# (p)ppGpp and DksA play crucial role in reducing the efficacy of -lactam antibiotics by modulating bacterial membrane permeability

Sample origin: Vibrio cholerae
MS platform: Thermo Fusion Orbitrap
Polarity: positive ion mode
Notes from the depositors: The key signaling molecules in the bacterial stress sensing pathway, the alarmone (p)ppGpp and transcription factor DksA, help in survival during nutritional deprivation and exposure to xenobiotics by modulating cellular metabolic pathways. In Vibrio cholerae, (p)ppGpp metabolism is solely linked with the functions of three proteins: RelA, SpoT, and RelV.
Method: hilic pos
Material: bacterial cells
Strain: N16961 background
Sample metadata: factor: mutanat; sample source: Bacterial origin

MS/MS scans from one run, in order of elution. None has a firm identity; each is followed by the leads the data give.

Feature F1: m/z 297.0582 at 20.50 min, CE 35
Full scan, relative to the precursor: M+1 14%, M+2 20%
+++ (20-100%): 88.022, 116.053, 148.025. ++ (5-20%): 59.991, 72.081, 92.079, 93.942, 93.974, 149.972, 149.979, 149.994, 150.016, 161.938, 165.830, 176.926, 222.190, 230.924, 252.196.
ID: Best ion formula, uncertain: C9H17N2O5S2+.
Assigned peaks: 116.053 C5H10NS+; 93.974 C4NS+; 88.022 C3H6NS+; 72.081 C4H10N+; 59.991 CH2NS+

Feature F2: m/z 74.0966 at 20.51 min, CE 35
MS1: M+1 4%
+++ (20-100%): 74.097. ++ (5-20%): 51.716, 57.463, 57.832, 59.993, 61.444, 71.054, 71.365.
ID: Best ion formula, uncertain: C4H12N+. A better scan would help confirm this.

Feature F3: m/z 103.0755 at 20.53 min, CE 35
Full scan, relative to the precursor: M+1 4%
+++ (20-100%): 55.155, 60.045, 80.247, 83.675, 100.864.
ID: Ion formula C5H11O2+; adduct and structure open. A better scan would help confirm this. Much of the strong signal is not assigned to this ion.

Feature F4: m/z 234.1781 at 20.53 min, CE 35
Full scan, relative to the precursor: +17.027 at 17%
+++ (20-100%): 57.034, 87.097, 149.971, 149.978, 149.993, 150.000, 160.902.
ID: Best ion formula, uncertain: C12H25O4+. The selected precursor is its M+1 isotope peak.

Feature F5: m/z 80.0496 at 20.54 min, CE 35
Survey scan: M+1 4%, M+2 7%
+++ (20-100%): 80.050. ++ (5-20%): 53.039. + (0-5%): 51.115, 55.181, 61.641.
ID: Ion formula C5H6N+; adduct and structure open. A better scan would help confirm this.
Assigned peaks: 80.050 C5H6N+ (precursor); 53.039 C4H5+

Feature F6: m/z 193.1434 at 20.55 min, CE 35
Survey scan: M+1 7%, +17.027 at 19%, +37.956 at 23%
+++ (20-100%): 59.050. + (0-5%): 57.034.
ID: C9H21O4+; most likely C9H20O4 as [M+H]+. No structure assigned.
Structure candidates for C9H20O4 [M+H]+, most likely first: 0.30 2-[2-(2-hydroxypropoxy)propoxy]propan-1-ol, CC(O)COC(C)COC(C)CO; 0.10 3-[3-(3-hydroxypropoxy)propoxy]propan-1-ol, OCCCOCCCOCCCO; 0.03 CC(CO)OCCCOCCCO (in silico); 0.57 none of these
Assigned peaks: 59.050 C3H7O+; 57.034 C3H5O+

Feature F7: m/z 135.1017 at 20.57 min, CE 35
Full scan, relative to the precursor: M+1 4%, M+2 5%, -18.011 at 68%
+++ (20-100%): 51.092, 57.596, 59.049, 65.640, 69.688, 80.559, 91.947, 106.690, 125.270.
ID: Ion formula C6H15O3+; adduct and structure open. A better scan would help confirm this. Much of the strong signal is not assigned to this ion.

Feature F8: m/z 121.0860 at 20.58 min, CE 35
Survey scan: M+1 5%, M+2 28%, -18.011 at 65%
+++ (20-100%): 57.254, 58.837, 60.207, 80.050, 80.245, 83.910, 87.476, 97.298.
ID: Best ion formula, uncertain: C5H13O3+. A better scan would help confirm this. Much of the strong signal is not assigned to this ion.

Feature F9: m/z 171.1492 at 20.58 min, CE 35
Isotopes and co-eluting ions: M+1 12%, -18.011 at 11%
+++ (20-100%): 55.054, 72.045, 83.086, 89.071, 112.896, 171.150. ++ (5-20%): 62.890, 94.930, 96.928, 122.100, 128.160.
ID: Tentatively 3-Cyclohexyl-1,1-dimethylurea, CN(C)C(=O)NC1CCCCC1 (C9H18N2O, [M+H]+).
Structure candidates for C9H18N2O [M+H]+, most likely first: 0.60 3-Cyclohexyl-1,1-dimethylurea, CN(C)C(=O)NC1CCCCC1; 0.05 N,N,4,4,6-pentamethyl-5,6-dihydro-1,3-oxazin-2-amine, CC1CC(C)(C)N=C(N(C)C)O1; 0.35 none of these
Assigned peaks: 171.150 C9H19N2O+ (precursor); 89.071 C3H9N2O+; 83.086 C6H11+; 72.045 C3H6NO+; 55.054 C4H7+

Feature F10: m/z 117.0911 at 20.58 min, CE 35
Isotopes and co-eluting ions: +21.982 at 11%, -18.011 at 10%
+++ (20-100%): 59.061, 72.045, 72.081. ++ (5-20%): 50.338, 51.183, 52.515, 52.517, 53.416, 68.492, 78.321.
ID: C6H13O2+; most likely C6H12O2 as [M+H]+. No structure assigned. Much of the strong signal is not assigned to this ion.

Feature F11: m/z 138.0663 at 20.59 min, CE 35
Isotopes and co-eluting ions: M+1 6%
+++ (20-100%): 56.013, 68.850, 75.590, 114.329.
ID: Ion formula C6H8N3O+; adduct and structure open. A better scan would help confirm this. Much of the strong signal is not assigned to this ion.

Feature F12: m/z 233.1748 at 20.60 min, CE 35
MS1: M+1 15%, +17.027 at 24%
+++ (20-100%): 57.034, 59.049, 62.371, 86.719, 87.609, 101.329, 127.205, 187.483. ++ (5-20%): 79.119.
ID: Ion formula C12H25O4+; adduct and structure open.
Assigned peaks: 59.049 C3H7O+; 57.034 C3H5O+

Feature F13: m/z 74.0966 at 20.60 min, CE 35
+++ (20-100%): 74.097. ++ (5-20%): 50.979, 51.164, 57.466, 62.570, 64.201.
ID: Best ion formula, uncertain: C4H12N+. A better scan would help confirm this.

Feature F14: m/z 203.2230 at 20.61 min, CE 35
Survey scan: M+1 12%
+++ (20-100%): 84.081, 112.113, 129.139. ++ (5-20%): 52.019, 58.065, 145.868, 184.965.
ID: Spermine, NCCCNCCCCNCCCN; C10H26N4, [M+H]+. No standard was run. Much of the strong signal is not assigned to this ion.

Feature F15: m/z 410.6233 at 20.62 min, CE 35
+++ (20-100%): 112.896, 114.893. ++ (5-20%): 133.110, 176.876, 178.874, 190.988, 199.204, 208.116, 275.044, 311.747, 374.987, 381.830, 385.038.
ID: Likely inorganic or metal-containing ion. A better scan would help confirm this.

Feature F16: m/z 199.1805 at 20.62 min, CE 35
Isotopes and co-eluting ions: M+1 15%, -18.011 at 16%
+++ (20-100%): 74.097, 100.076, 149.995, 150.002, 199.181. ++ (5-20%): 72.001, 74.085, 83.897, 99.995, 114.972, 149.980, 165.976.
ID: Best ion formula, uncertain: C11H23N2O+.

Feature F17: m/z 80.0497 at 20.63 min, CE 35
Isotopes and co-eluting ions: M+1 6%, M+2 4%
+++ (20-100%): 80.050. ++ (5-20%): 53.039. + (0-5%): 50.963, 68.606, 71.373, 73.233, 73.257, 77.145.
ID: Ion formula C5H6N+; adduct and structure open. A better scan would help confirm this.
Assigned peaks: 80.050 C5H6N+ (precursor); 53.039 C4H5+

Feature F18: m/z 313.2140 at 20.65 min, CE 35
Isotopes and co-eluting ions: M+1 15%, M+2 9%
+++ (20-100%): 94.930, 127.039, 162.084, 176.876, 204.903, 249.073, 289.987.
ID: Ion formula C16H34KO3+; adduct and structure open. Another ion of the same compound would help confirm this. Much of the strong signal is not assigned to this ion.

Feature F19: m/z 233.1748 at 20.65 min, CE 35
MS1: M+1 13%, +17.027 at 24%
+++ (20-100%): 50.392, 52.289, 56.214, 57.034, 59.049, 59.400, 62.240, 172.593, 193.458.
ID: Ion formula C12H25O4+; adduct and structure open.
Assigned peaks: 59.049 C3H7O+; 57.034 C3H5O+
